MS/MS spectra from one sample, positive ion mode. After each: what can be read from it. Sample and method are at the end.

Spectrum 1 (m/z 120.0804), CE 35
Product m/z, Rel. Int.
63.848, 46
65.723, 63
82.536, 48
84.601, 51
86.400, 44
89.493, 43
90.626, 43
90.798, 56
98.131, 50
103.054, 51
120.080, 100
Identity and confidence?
Composition C8H10N+; not identified further. A better scan would help confirm this. Much of the strong signal is not assigned to this ion. Retention time: 8.3 min.

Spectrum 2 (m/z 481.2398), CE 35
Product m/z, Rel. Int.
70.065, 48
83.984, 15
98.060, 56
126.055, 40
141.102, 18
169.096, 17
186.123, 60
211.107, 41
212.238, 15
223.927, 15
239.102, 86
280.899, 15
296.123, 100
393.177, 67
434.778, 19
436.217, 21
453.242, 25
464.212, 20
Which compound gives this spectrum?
Ion C21H33N6O7+, likely [M+H]+ of C21H32N6O7; structure open. Retention time: 8.3 min.
Chance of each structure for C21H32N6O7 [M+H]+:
0.22 CC(NC(=O)C1CCCN1C(=O)CNC(=O)C1CC(O)CN1C(=O)C1CCCN1C=O)C(N)=O (in silico)
0.78 other
Annotated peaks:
m/z 464.212 C21H30N5O7+ (NH3 lost)
m/z 436.217 C20H30N5O6+ (CH3NO lost)
m/z 296.123 C13H18N3O5+
m/z 211.107 C10H15N2O3+
m/z 186.123 C8H16N3O2+
m/z 169.096 C8H13N2O2+
m/z 141.102 C7H13N2O+
m/z 126.055 C6H8NO2+
m/z 98.060 C5H8NO+
m/z 83.984 C3O3+•
m/z 70.065 C4H8N+

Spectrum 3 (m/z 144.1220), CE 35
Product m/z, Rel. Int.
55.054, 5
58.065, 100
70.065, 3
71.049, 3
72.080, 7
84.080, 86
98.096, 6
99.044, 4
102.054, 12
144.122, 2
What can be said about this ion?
Unassigned. The spectrum may be mixed. Retention time: 8.4 min.

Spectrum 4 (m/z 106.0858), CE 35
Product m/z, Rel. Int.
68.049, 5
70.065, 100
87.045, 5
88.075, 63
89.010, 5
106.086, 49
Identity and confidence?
[M+H]+ of C4H11NO2, probably Diethanolamine, OCCNCCO. Retention time: 8.4 min.
Chance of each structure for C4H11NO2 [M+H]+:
0.87 Diethanolamine, OCCNCCO
0.13 other
Annotated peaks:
m/z 106.086 C4H12NO2+ precursor
m/z 88.075 C4H10NO+ (H2O lost)
m/z 70.065 C4H8N+ (2 H2O lost)

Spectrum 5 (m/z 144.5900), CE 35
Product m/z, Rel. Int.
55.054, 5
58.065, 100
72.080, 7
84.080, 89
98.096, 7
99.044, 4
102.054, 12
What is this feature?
No confident match or formula. The spectrum may be mixed. Retention time: 8.4 min.

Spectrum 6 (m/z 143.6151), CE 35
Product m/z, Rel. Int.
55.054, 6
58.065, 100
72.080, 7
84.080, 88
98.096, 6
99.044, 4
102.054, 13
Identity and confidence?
No confident match or formula. The spectrum may be mixed. Retention time: 8.4 min.

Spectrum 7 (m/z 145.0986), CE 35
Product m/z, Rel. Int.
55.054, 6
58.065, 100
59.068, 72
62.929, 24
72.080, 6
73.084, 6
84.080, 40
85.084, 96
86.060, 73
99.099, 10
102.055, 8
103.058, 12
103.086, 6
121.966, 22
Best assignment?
No annotation. The spectrum may be mixed. Retention time: 8.4 min.

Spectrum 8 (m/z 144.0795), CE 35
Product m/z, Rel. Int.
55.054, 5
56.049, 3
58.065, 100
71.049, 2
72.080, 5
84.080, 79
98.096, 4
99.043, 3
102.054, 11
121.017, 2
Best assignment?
No confident match or formula. The spectrum may be mixed. Retention time: 8.4 min.

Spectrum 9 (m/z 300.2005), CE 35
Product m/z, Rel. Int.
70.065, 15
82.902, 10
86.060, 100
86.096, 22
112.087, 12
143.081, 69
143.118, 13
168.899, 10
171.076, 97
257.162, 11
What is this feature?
Not annotated. Retention time: 8.4 min.

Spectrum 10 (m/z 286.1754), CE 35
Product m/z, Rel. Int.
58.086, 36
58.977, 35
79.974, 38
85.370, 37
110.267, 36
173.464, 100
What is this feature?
Composition C13H24N3O4+; not identified further. A better scan would help confirm this. Much of the strong signal is not assigned to this ion. Retention time: 8.5 min.

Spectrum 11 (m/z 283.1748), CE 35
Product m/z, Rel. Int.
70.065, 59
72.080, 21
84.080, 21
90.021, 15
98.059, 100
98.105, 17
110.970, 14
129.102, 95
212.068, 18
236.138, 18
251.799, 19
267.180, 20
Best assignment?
Formula candidates: C13H23N4O3+ (75% of fragment height). Retention time: 8.6 min.

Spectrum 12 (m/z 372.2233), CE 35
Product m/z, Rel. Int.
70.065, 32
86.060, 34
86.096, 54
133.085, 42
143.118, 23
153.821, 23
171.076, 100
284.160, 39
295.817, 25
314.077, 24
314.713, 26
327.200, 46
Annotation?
Ion formula probably C16H30N5O5+. This ion alone may not settle the call. The spectrum may be mixed. Retention time: 8.6 min.
Annotated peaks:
m/z 327.200 C15H27N4O4+ (CH3NO lost)
m/z 284.160 C13H22N3O4+ (C3H8N2O lost)
m/z 171.076 C7H11N2O3+
m/z 143.118 C7H15N2O+
m/z 133.085 C6H13O3+
m/z 86.096 C5H12N+
m/z 86.060 C4H8NO+
m/z 70.065 C4H8N+

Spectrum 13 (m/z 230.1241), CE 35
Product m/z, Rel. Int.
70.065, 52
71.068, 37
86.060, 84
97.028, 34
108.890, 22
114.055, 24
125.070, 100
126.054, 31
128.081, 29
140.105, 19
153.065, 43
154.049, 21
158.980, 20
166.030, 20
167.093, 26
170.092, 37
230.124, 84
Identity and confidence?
Ion formula probably C8H16N5O3+. A better scan would help confirm this. Retention time: 8.6 min.
Chance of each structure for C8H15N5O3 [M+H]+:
0.10 N=C(N)NCC1CC1(N)C(=O)NCC(=O)O (in silico)
0.90 other
Annotated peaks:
m/z 230.124 C8H16N5O3+ precursor
m/z 170.092 C7H12N3O2+ (CH4N2O lost)
m/z 167.093 C7H11N4O+ (CH5NO2 lost)
m/z 153.065 C7H9N2O2+ (CH7N3O lost)
m/z 128.081 C5H10N3O+
m/z 126.054 C6H8NO2+
m/z 125.070 C6H9N2O+
m/z 114.055 C5H8NO2+
m/z 97.028 C5H5O2+
m/z 86.060 C4H8NO+
m/z 70.065 C4H8N+

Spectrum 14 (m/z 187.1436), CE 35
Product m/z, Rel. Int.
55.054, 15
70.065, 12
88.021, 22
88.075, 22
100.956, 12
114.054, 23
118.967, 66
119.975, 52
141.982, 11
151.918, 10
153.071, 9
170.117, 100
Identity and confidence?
Ion C9H19N2O2+, likely [M+H]+ of C9H18N2O2; structure open. The spectrum may be mixed. Retention time: 8.6 min.
Chance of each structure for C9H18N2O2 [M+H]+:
0.08 4-amino-1-morpholin-4-ylpentan-1-one, CC(N)CCC(=O)N1CCOCC1
0.03 5-amino-1-morpholin-4-ylpentan-1-one, NCCCCC(=O)N1CCOCC1
0.89 other
Annotated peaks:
m/z 170.117 C9H16NO2+ (NH3 lost)
m/z 114.054 C5H8NO2+ (C4H11N lost)
m/z 88.075 C4H10NO+ (C5H9NO lost)
m/z 70.065 C4H8N+
m/z 55.054 C4H7+

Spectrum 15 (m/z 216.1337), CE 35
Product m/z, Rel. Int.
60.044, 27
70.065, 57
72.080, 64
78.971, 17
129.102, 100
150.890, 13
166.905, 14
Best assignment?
Ion C9H18N3O3+, likely [M+H]+ of C9H17N3O3; structure open. Retention time: 8.7 min.
Annotated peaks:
m/z 129.102 C6H13N2O+ (C3H5NO2 lost)
m/z 72.080 C4H10N+
m/z 70.065 C4H8N+
m/z 60.044 C2H6NO+

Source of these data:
Species: Homo sapiens
MS platform: Obitrap ID-X Tribrid
Sample metadata: clinical group: deceased body donor; decomposition stage: Skeletonised; time: 834 days post-mortem; method: HILIC, positive ESI, metabolomics; material: tibial bone
Project: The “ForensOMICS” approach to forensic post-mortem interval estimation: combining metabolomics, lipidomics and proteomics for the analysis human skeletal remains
